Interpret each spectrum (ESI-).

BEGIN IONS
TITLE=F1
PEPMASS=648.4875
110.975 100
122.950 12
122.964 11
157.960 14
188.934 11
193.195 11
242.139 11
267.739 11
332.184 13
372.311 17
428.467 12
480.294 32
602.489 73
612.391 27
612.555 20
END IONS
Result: Candidate ion formulas, none certain: C35H70NO7S- (61% of fragment height). The spectrum may be mixed. It comes off at 468 s. Collision energy 35.

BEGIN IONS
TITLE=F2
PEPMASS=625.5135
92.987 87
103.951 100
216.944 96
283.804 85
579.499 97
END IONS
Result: Likely inorganic or metal-containing ion. It comes off at 468 s. Collision energy 35.

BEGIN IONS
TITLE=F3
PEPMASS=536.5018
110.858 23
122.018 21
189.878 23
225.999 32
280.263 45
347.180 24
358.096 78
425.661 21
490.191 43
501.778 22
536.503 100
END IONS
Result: The ion is C34H66NO3-. This ion alone may not settle the call. Much of the strong signal is not assigned to this ion. It comes off at 468 s. Collision energy 35.

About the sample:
Sample origin: Homo sapiens
Instrument: Obitrap ID-X Tribrid
Time: 834 days post-mortem
Material: tibial bone
Clinical group: deceased body donor
Method: HILIC, negative ESI, metabolomics
Decomposition stage: Skeletonised
Study: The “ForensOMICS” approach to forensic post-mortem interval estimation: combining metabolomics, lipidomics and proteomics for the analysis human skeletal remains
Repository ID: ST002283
